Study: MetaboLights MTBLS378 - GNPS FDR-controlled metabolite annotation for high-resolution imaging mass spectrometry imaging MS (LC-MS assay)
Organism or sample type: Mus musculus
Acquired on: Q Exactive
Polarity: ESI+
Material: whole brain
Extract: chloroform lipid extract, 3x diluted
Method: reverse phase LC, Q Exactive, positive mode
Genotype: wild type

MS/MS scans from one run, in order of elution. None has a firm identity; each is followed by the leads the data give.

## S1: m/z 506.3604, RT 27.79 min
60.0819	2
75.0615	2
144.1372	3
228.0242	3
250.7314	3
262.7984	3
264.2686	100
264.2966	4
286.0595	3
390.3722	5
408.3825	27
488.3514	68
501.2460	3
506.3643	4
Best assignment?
Tentatively the lipid CerP 26:1;O2 (C26H52NO6P, [M+H]+). Another ion of the same compound would help confirm this.
Fragment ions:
m/z 264.2686 C18H34N+
m/z 488.3514 C26H51NO5P+ (H2O lost)
m/z 506.3643 C26H53NO6P+ (precursor)

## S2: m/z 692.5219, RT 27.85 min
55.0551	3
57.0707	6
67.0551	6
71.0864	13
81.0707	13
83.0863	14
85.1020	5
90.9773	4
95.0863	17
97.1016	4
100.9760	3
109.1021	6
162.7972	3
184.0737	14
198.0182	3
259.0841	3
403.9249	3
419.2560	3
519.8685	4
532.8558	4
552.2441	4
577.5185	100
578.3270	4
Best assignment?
Composition C37H75NO8P+; not identified further.

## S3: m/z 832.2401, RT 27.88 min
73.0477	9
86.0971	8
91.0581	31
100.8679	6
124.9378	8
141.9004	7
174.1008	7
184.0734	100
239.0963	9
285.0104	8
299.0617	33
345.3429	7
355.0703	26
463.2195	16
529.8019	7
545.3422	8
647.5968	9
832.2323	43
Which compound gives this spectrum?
Reads as siloxane background ion.

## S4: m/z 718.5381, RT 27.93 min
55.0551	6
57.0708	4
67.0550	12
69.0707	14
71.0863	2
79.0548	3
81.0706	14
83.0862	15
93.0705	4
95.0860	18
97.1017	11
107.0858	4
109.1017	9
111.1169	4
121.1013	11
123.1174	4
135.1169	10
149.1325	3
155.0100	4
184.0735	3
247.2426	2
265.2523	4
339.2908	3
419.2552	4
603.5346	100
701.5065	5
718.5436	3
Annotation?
Composition C39H77NO8P+; not identified further. Likely class: Glycerophospholipids.
Fragment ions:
m/z 55.0551 C4H7+
m/z 57.0708 C4H9+
m/z 67.0550 C5H7+
m/z 69.0707 C5H9+
m/z 81.0706 C6H9+
m/z 83.0862 C6H11+
m/z 93.0705 C7H9+
m/z 95.0860 C7H11+
m/z 97.1017 C7H13+
m/z 109.1017 C8H13+
m/z 111.1169 C8H15+
m/z 121.1013 C9H13+
m/z 135.1169 C10H15+
m/z 155.0100 C3H8O5P+
m/z 718.5436 C39H77NO8P+ (precursor)

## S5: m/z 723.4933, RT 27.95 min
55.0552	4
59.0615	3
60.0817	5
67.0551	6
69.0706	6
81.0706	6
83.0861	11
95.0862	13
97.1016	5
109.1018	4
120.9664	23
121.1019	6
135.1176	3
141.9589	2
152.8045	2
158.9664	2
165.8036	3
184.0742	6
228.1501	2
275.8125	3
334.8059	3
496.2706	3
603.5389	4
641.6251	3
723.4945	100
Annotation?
Best ion formula, uncertain: C39H73NaO8P+.
Fragment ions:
m/z 55.0552 C4H7+
m/z 67.0551 C5H7+
m/z 69.0706 C5H9+
m/z 81.0706 C6H9+
m/z 83.0861 C6H11+
m/z 95.0862 C7H11+
m/z 97.1016 C7H13+
m/z 109.1018 C8H13+
m/z 121.1019 C9H13+
m/z 135.1176 C10H15+
m/z 228.1501 C14H21NaO+•
m/z 723.4945 C39H73NaO8P+ (precursor)

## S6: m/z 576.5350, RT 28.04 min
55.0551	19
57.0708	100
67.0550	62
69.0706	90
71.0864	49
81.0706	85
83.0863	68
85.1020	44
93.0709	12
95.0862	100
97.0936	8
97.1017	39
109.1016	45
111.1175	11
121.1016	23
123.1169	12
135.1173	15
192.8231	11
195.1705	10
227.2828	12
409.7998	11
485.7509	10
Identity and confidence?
C37H70NO3+; most likely C37H66O3 as [M+NH4]+. No structure assigned.
Chance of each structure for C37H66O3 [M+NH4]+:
Epomusenin A, CCCCCCCCCCCCC=CCCC1OC1CCCCCCCCCCCCCCC1=CC(C)OC1=O 0.07
CCCCCCCCCCCCCCC1OC1CCC=CCCCCCCCCCCCCC1=CC(C)OC1=O (in silico) 0.04
other 0.89
Fragment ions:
m/z 55.0551 C4H7+
m/z 57.0708 C4H9+
m/z 67.0550 C5H7+
m/z 69.0706 C5H9+
m/z 71.0864 C5H11+
m/z 81.0706 C6H9+
m/z 83.0863 C6H11+
m/z 85.1020 C6H13+
m/z 93.0709 C7H9+
m/z 95.0862 C7H11+
m/z 97.1017 C7H13+
m/z 109.1016 C8H13+
m/z 111.1175 C8H15+
m/z 121.1016 C9H13+
m/z 123.1169 C9H15+
m/z 135.1173 C10H15+

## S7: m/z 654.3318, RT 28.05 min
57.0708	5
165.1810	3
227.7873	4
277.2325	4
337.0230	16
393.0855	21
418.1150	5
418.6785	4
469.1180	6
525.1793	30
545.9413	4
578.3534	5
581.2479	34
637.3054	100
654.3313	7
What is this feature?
[M+NH4]+ of C33H50O8P2; a weak lead is CC(C)(C)c1ccc(OP2(=O)OCC3(CO2)COP(=O)(Oc2ccc(C(C)(C)C)cc2C(C)(C)C)OC3)c(C(C)(C)C)c1 or something close to it.

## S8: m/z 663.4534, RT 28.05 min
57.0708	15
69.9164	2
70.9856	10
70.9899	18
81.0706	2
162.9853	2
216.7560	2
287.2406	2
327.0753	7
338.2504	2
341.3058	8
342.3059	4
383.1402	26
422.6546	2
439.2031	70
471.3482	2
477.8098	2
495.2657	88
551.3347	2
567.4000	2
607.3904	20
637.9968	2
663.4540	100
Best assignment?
Composition C42H64O4P+; not identified further.

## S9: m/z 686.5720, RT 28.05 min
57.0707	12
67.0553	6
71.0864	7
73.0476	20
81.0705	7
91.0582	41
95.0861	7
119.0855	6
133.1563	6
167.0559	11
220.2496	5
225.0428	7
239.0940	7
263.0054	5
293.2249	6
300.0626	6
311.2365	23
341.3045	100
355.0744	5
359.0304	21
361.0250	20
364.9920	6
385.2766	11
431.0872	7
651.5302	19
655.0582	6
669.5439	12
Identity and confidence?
Composition C43H76NO5+; not identified further.

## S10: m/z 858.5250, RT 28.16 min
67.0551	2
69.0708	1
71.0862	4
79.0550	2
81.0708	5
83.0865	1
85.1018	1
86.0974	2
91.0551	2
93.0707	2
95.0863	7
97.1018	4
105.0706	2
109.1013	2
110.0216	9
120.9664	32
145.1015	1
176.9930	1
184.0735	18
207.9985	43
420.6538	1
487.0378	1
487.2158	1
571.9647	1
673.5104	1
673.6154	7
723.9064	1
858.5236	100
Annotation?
Fragments with one fitting formula: 97.1018 C7H13+, 95.0863 C7H11+, 86.0974 C5H12N+, 81.0708 C6H9+, 71.0862 C5H11+. No confident formula. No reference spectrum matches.

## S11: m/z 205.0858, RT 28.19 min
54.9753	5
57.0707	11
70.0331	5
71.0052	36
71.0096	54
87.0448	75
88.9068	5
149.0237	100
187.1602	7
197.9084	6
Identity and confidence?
[M+H-H2O]+ of C12H14O4; a weak lead is Monobutyl phthalate, CCCCOC(=O)c1ccccc1C(=O)O or something close to it.
Chance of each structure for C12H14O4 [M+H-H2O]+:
Monobutyl phthalate, CCCCOC(=O)c1ccccc1C(=O)O 0.40
Diethyl phthalate, CCOC(=O)c1ccccc1C(=O)OCC 0.10
other 0.50
Fragment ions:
m/z 57.0707 C4H9+
m/z 87.0448 C4H7O2+
m/z 149.0237 C8H5O3+ (C4H8 lost)

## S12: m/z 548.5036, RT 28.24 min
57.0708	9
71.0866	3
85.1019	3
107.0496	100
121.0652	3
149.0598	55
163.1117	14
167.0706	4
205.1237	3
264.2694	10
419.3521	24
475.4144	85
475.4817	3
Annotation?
Likely Irganox 1076, CCCCCCCCCCCCCCCCCCOC(=O)CCc1cc(C(C)(C)C)c(O)c(C(C)(C)C)c1 or a close isomer (C35H62O3, [M+NH4]+).
Chance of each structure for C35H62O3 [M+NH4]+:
Irganox 1076, CCCCCCCCCCCCCCCCCCOC(=O)CCc1cc(C(C)(C)C)c(O)c(C(C)(C)C)c1 0.71
octadecyl 3-(2,3-ditert-butyl-4-hydroxyphenyl)propanoate, CCCCCCCCCCCCCCCCCCOC(=O)CCc1ccc(O)c(C(C)(C)C)c1C(C)(C)C 0.05
other 0.24
Fragment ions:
m/z 57.0708 C4H9+
m/z 107.0496 C7H7O+
m/z 149.0598 C9H9O2+
m/z 163.1117 C11H15O+
m/z 264.2694 C18H34N+
m/z 419.3521 C27H47O3+

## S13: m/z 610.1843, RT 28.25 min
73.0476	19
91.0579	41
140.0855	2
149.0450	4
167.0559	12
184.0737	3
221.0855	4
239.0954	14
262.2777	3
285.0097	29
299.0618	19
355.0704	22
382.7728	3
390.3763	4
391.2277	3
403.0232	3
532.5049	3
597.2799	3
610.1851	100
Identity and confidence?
Reads as siloxane background ion.

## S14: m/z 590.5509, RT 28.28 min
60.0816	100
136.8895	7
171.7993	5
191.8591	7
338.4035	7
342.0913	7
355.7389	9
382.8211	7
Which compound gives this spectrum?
Fragments with one fitting formula: 60.0816 C3H10N+. Tentative formulas, best first: C38H72NO3+ (35% of fragment height). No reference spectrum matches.

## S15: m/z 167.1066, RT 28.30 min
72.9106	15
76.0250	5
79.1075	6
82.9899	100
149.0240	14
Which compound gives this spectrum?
C10H15O2+; most likely C10H14O2 as [M+H]+. No structure assigned. Some main peaks are unassigned, so the spectrum may be mixed.

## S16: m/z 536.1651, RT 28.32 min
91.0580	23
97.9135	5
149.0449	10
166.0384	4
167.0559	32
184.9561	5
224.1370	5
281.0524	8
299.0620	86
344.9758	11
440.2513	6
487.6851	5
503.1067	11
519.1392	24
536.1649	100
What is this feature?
Reads as siloxane background ion.

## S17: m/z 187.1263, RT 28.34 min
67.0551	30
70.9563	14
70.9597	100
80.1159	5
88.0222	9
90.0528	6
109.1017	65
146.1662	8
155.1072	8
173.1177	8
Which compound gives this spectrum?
Fragments with one fitting formula: 109.1017 C8H13+, 67.0551 C5H7+. No confident formula. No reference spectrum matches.

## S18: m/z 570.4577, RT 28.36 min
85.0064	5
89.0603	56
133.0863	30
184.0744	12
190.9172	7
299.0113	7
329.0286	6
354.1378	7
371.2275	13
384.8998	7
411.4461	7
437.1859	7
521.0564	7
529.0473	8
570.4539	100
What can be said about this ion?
Fragments with one fitting formula: 133.0863 C6H13O3+, 89.0603 C4H9O2+. Often a marker: 133.0863 (polyethylene glycol unit), 89.0603 (polyethylene glycol unit); isomers are possible. No confident formula. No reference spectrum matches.

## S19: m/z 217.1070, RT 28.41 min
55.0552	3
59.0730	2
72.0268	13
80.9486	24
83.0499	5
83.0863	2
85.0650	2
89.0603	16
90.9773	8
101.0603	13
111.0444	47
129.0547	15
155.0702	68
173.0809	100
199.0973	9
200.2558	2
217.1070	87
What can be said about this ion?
C10H17O5+; most likely C10H16O5 as [M+H]+. No structure assigned.
Chance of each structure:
Lactone G (AA-DEG), O=C1CCCCC(=O)OCCOCCO1 as [M+H]+ 0.29
bis(2-hydroxyethyl) hexanedioate, O=C(CCCCC(=O)OCCO)OCCO as [M+H-H2O]+ 0.05
other 0.66
Fragment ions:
m/z 83.0499 C5H7O+
m/z 89.0603 C4H9O2+
m/z 101.0603 C5H9O2+
m/z 111.0444 C6H7O2+
m/z 129.0547 C6H9O3+ (C4H8O2 lost)
m/z 155.0702 C8H11O3+ (C2H6O2 lost)
m/z 173.0809 C8H13O4+ (C2H4O lost)
m/z 199.0973 C10H15O4+ (H2O lost)
m/z 217.1070 C10H17O5+ (precursor)
